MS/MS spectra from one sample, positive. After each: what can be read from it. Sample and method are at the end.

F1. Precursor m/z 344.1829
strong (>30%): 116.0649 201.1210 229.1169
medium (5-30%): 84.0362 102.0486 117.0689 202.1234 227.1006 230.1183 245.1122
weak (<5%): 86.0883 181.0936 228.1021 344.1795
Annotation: C15H26N3O6+; most likely C15H25N3O6 as [M+H]+. No structure assigned. Eluted at 0.5 min.

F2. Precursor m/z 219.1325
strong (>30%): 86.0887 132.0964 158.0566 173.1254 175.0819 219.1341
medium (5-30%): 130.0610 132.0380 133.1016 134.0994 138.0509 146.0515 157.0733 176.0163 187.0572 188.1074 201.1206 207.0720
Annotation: Tentative composition C9H19N2O4+. This scan alone may not settle the call. Much of the strong signal is not assigned to this ion. Eluted at 0.5 min.

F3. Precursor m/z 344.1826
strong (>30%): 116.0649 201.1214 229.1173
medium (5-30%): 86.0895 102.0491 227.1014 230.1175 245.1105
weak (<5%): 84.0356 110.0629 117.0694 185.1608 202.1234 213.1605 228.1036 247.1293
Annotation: C15H26N3O6+; most likely C15H25N3O6 as [M+H]+. No structure assigned. Eluted at 0.6 min.
Assigned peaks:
201.1214 C9H17N2O3+
227.1014 C10H15N2O4+
229.1173 C10H17N2O4+
230.1175 C14H16NO2+

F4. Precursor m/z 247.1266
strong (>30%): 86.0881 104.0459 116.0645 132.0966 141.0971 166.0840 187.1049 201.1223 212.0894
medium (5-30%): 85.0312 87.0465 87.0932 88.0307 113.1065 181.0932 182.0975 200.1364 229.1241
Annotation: Tentative composition C10H19N2O5+. This scan alone may not settle the call. Much of the strong signal is not assigned to this ion. Eluted at 0.6 min.

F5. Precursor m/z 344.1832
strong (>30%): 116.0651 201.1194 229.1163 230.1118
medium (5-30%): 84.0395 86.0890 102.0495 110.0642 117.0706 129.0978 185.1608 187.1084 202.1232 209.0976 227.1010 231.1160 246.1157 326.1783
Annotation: Ion formula C15H26N3O6+; adduct and structure open. This scan alone may not settle the call. Eluted at 0.6 min.

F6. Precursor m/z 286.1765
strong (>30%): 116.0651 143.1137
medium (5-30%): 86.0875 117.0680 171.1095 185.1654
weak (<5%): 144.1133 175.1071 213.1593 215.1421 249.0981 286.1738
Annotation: C13H24N3O4+; most likely C13H23N3O4 as [M+H]+. No structure assigned. Much of the strong signal is not assigned to this ion. Eluted at 0.6 min.

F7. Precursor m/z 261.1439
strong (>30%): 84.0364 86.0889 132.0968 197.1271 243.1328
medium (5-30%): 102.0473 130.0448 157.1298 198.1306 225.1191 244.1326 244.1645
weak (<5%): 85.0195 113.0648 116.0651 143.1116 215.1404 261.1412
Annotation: Tentative composition C11H21N2O5+. Much of the strong signal is not assigned to this ion. Eluted at 0.6 min.

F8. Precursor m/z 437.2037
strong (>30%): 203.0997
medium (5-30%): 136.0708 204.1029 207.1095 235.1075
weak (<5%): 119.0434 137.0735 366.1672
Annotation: No confident match or formula. Eluted at 0.6 min.

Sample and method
Organism listed for the study: Homo sapiens
MS platform: maXis
This injection: strain: Aggregatibacter aphrophilus F0387; extract: SPE, 100% methanol elution; material: culture supernatant; setting: aerobic; method: C18 reverse phase, positive ESI, maXis Impact HD; medium: tryptic soy broth
Study: HMP cultures full set
MassIVE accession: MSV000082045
